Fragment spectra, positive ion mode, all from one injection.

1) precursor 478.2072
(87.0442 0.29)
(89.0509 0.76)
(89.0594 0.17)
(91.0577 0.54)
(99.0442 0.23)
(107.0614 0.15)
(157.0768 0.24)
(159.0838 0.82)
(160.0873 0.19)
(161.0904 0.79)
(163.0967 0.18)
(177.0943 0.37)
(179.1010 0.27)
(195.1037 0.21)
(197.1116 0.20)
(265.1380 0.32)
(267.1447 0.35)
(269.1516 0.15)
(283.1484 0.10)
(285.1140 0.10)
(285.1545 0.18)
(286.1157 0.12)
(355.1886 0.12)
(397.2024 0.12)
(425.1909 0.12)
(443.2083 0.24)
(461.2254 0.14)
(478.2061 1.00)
Fragments with one fitting formula: 163.0967 C7H15O4+, 99.0442 C5H7O2+, 89.0594 C4H9O2+, 87.0442 C4H7O2+. Possible markers: 89.0594 (polyethylene glycol unit). It comes off at 443 s.

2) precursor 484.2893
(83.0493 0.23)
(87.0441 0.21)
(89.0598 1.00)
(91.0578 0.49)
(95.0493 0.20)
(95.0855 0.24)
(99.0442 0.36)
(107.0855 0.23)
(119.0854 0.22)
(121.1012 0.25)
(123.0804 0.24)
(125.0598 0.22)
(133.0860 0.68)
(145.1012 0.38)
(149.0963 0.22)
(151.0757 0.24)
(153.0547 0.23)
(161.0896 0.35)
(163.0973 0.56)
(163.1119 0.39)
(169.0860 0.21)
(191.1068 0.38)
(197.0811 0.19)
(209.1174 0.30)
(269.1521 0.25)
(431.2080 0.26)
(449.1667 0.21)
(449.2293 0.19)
Likely formula C25H38O8 ([M+NH4]+, ion C25H42NO8+). A better scan would help confirm this. It comes off at 444 s.
Assigned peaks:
  209.1174 = C12H17O3+
  197.0811 = C10H13O4+
  191.1068 = C12H15O2+
  169.0860 = C9H13O3+
  163.1119 = C11H15O+
  163.0973 = C7H15O4+
  153.0547 = C8H9O3+
  151.0757 = C9H11O2+
  149.0963 = C10H13O+
  145.1012 = C11H13+
  133.0860 = C6H13O3+
  125.0598 = C7H9O2+
  123.0804 = C8H11O+
  121.1012 = C9H13+
  119.0854 = C9H11+
  107.0855 = C8H11+
  99.0442 = C5H7O2+
  95.0855 = C7H11+
  95.0493 = C6H7O+
  89.0598 = C4H9O2+
  87.0441 = C4H7O2+
  83.0493 = C5H7O+

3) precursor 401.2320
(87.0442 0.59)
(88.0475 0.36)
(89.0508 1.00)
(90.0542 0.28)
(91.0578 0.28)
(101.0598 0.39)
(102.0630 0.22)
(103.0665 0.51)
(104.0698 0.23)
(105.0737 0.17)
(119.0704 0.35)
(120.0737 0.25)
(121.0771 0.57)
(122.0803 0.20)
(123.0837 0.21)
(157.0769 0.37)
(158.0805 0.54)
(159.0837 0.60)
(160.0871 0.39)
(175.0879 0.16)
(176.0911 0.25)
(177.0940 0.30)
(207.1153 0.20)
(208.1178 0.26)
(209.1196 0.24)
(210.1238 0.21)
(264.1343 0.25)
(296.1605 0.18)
Fragments with one fitting formula: 160.0871 C9H10N3+, 119.0704 C5H11O3+, 101.0598 C5H9O2+, 87.0442 C4H7O2+. It comes off at 456 s.

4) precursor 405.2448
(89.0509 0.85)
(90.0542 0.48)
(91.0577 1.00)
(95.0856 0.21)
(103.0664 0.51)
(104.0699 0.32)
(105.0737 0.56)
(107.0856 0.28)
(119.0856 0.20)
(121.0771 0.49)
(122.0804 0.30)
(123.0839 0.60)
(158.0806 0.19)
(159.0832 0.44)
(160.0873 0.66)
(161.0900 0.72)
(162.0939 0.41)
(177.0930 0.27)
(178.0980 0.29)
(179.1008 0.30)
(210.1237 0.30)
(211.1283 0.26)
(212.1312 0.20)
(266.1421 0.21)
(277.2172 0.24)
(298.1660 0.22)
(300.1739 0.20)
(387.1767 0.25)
Ion formula probably C21H35F2O5+. Some main peaks are unassigned, so the spectrum may be mixed. It comes off at 458 s.

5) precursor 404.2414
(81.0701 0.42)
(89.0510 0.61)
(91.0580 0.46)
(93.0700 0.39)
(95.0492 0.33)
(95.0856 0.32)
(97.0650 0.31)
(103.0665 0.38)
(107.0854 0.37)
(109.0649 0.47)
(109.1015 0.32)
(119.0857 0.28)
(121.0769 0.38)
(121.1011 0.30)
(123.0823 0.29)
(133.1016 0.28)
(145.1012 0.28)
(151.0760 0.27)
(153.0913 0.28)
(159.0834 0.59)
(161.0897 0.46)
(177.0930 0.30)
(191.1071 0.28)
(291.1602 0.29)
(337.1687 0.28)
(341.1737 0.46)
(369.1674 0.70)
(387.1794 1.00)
Ion formula probably C21H35NNaO5+. Another ion of the same compound would help confirm this. It comes off at 461 s.
Assigned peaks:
  291.1602 = C17H23O4+
  191.1071 = C12H15O2+
  153.0913 = C9H13O2+
  151.0760 = C9H11O2+
  145.1012 = C11H13+
  133.1016 = C10H13+
  121.1011 = C9H13+
  119.0857 = C9H11+
  109.1015 = C8H13+
  109.0649 = C7H9O+
  107.0854 = C8H11+
  97.0650 = C6H9O+
  95.0856 = C7H11+
  95.0492 = C6H7O+
  93.0700 = C7H9+
  81.0701 = C6H9+

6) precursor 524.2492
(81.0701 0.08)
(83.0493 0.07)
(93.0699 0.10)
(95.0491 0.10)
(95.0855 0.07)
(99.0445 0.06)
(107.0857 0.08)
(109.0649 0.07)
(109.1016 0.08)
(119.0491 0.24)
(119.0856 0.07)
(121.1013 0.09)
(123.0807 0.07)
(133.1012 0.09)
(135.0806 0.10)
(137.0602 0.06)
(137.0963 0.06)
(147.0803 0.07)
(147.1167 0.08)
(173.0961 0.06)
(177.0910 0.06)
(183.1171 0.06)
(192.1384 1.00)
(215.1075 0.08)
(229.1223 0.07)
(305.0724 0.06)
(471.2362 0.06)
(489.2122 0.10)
Ion formula probably C26H38NO10+. A better scan would help confirm this. It comes off at 474 s.
Assigned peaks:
  489.2122 = C26H33O9+ (H2O + NH3 lost)
  229.1223 = C15H17O2+
  215.1075 = C14H15O2+
  192.1384 = C12H18NO+
  183.1171 = C14H15+
  177.0910 = C11H13O2+
  173.0961 = C12H13O+
  147.1167 = C11H15+
  147.0803 = C10H11O+
  137.0963 = C9H13O+
  137.0602 = C8H9O2+
  135.0806 = C9H11O+
  133.1012 = C10H13+
  123.0807 = C8H11O+
  121.1013 = C9H13+
  119.0856 = C9H11+
  119.0491 = C8H7O+
  109.1016 = C8H13+
  109.0649 = C7H9O+
  107.0857 = C8H11+
  99.0445 = C5H7O2+
  95.0855 = C7H11+
  95.0491 = C6H7O+
  93.0699 = C7H9+
  83.0493 = C5H7O+
  81.0701 = C6H9+

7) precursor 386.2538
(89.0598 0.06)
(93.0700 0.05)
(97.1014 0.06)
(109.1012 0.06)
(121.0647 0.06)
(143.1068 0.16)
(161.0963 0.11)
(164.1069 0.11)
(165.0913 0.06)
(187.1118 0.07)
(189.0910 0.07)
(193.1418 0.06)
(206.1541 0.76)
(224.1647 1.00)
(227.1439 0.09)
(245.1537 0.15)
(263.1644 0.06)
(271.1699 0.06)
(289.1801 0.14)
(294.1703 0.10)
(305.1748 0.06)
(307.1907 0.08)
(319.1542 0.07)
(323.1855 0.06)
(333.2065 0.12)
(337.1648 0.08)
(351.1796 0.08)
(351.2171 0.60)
Ion formula probably C20H36NO6+. It comes off at 487 s.
Assigned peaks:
  351.2171 = C20H31O5+ (H2O + NH3 lost)
  333.2065 = C20H29O4+ (2 H2O + NH3 lost)
  323.1855 = C18H27O5+ (C2H9NO lost)
  307.1907 = C18H27O4+ (C2H9NO2 lost)
  305.1748 = C18H25O4+ (C2H11NO2 lost)
  289.1801 = C18H25O3+ (C2H11NO3 lost)
  271.1699 = C18H23O2+
  224.1647 = C13H22NO2+
  206.1541 = C13H20NO+
  189.0910 = C12H13O2+
  187.1118 = C13H15O+
  165.0913 = C10H13O2+
  164.1069 = C10H14NO+
  161.0963 = C11H13O+
  143.1068 = C8H15O2+
  121.0647 = C8H9O+
  109.1012 = C8H13+
  97.1014 = C7H13+
  93.0700 = C7H9+
  89.0598 = C4H9O2+

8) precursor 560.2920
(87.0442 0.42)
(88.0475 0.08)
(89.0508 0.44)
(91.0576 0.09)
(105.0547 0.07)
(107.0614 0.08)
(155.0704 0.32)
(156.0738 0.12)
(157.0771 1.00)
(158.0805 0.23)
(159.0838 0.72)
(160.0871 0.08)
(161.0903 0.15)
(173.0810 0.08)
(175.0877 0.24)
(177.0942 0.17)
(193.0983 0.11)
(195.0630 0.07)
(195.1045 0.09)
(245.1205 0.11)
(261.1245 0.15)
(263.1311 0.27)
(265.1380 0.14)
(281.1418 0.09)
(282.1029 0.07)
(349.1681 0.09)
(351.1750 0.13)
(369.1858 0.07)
Fragments with one fitting formula: 173.0810 C8H13O4+, 155.0704 C8H11O3+, 105.0547 C4H9O3+, 87.0442 C4H7O2+. It comes off at 492 s.

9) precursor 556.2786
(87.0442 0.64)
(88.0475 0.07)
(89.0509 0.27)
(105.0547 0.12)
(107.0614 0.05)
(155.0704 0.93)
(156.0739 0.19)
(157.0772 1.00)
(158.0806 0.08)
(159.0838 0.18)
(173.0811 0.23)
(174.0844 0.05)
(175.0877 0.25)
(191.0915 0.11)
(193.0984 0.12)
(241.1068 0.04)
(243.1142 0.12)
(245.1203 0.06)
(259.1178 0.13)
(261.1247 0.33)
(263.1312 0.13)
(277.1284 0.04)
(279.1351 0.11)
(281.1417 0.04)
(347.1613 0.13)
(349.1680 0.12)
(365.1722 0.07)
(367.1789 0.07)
Fragments with one fitting formula: 173.0811 C8H13O4+, 155.0704 C8H11O3+, 105.0547 C4H9O3+, 87.0442 C4H7O2+. It comes off at 492 s.

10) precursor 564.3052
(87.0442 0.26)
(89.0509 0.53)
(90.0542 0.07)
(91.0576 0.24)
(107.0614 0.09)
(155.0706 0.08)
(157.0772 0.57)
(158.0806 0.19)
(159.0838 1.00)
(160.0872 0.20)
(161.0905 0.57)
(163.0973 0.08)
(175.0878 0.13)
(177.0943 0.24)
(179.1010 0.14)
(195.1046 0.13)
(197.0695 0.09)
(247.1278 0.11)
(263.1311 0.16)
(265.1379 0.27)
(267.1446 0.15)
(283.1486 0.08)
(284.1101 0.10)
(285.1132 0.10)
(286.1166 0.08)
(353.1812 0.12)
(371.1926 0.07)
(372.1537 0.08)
Fragments with one fitting formula: 155.0706 C8H11O3+, 87.0442 C4H7O2+. It comes off at 493 s.

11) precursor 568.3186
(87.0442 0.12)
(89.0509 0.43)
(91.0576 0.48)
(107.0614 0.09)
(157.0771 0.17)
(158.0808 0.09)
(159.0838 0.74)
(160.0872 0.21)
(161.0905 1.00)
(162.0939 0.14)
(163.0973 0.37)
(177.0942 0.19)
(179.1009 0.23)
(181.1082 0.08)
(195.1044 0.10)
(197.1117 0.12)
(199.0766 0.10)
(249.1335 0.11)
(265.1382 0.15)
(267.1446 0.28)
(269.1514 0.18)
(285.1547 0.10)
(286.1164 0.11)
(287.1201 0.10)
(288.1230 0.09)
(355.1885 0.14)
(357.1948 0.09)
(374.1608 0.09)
Fragments with one fitting formula: 158.0808 C7H12NO3+, 87.0442 C4H7O2+. It comes off at 493 s.

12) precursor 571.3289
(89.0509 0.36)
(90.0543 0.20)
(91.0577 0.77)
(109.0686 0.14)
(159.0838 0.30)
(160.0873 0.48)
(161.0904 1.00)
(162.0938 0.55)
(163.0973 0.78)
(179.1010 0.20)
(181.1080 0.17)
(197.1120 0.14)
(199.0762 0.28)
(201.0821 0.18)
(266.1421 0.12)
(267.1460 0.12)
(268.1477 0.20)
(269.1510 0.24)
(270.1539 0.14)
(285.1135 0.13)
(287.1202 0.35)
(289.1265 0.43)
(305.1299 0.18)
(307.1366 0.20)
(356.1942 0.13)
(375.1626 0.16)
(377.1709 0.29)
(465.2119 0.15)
Fragments with one fitting formula: 160.0873 C9H10N3+. It comes off at 494 s.

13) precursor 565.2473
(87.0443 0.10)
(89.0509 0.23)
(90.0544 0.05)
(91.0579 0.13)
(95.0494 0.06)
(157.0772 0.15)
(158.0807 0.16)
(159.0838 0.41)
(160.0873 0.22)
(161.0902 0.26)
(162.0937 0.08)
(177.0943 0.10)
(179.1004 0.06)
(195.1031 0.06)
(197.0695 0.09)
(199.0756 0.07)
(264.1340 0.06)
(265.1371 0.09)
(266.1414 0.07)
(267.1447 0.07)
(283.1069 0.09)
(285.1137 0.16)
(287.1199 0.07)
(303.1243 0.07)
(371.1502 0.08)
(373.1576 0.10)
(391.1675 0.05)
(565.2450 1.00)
Fragments with one fitting formula: 160.0873 C9H10N3+, 95.0494 C6H7O+, 87.0443 C4H7O2+. It comes off at 495 s.

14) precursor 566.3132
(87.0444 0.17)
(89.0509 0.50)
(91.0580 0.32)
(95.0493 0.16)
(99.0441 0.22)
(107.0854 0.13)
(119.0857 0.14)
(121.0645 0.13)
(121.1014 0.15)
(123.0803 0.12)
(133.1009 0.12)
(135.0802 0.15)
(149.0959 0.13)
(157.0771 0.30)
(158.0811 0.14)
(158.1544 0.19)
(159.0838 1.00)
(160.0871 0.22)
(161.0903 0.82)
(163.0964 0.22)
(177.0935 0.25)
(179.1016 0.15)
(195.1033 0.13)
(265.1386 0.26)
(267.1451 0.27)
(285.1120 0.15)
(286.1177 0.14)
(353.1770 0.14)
Fragments with one fitting formula: 158.1544 C9H20NO+, 149.0959 C10H13O+, 135.0802 C9H11O+, 133.1009 C10H13+, 123.0803 C8H11O+, 121.1014 C9H13+, 121.0645 C8H9O+, 119.0857 C9H11+, 107.0854 C8H11+, 99.0441 C5H7O2+, 95.0493 C6H7O+, 87.0444 C4H7O2+. It comes off at 495 s.

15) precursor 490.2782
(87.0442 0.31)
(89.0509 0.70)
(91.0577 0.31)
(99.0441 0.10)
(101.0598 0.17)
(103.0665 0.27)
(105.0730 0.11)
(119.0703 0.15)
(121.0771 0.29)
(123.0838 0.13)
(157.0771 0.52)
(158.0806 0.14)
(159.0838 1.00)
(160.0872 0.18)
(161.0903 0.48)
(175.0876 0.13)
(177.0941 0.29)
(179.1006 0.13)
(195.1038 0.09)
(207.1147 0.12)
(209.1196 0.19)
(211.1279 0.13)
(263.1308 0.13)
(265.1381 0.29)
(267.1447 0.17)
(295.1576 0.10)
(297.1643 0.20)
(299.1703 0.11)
Ion formula probably C25H41NNaO7+. Another ion of the same compound would help confirm this. Some main peaks are unassigned, so the spectrum may be mixed. It comes off at 517 s.

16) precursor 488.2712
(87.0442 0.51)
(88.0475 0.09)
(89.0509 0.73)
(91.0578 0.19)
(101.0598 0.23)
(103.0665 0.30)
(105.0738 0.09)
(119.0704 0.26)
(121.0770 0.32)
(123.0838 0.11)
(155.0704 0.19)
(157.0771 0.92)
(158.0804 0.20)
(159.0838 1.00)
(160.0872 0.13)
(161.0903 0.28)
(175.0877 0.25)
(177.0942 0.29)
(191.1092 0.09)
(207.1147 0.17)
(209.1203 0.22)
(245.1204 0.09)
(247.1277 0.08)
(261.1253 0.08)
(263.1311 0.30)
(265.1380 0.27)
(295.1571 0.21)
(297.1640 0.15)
Fragments with one fitting formula: 155.0704 C8H11O3+, 119.0704 C5H11O3+, 101.0598 C5H9O2+, 87.0442 C4H7O2+. It comes off at 517 s.

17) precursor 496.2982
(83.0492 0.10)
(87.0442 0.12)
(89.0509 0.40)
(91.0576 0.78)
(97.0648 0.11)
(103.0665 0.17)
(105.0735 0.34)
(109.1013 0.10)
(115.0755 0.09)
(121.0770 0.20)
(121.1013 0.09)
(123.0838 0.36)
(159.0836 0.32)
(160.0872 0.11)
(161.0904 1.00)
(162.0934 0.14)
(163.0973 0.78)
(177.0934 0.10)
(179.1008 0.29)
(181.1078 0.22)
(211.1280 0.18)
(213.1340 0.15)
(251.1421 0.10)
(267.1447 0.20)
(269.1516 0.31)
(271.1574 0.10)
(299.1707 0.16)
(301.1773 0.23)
Fragments with one fitting formula: 121.1013 C9H13+, 115.0755 C6H11O2+, 109.1013 C8H13+, 97.0648 C6H9O+, 87.0442 C4H7O2+, 83.0492 C5H7O+. It comes off at 519 s.

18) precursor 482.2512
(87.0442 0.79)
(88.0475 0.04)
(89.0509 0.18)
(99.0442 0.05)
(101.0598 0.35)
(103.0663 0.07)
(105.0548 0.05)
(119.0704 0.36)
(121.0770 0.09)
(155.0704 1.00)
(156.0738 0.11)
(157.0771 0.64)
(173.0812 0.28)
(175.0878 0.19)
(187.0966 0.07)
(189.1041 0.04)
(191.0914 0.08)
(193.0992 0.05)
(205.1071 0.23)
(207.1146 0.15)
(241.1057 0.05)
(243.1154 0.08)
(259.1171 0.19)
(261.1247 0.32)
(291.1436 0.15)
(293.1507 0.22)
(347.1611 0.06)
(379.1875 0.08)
Fragments with one fitting formula: 173.0812 C8H13O4+, 155.0704 C8H11O3+, 119.0704 C5H11O3+, 105.0548 C4H9O3+, 101.0598 C5H9O2+, 87.0442 C4H7O2+. It comes off at 519 s.

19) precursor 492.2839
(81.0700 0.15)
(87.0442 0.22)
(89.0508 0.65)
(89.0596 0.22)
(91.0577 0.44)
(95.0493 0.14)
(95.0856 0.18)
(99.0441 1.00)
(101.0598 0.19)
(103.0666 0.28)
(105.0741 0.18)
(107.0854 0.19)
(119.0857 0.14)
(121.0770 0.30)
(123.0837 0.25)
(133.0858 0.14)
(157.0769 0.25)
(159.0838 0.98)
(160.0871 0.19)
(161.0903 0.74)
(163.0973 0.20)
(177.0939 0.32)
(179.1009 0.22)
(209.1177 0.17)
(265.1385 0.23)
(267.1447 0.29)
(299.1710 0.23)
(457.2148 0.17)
Fragments with one fitting formula: 133.0858 C6H13O3+, 119.0857 C9H11+, 107.0854 C8H11+, 101.0598 C5H9O2+, 99.0441 C5H7O2+, 95.0856 C7H11+, 95.0493 C6H7O+, 89.0596 C4H9O2+, 87.0442 C4H7O2+, 81.0700 C6H9+. Possible markers: 89.0596 (polyethylene glycol unit). It comes off at 521 s.

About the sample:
Source given for the study: environmental samples
MS platform: Q Exactive
Study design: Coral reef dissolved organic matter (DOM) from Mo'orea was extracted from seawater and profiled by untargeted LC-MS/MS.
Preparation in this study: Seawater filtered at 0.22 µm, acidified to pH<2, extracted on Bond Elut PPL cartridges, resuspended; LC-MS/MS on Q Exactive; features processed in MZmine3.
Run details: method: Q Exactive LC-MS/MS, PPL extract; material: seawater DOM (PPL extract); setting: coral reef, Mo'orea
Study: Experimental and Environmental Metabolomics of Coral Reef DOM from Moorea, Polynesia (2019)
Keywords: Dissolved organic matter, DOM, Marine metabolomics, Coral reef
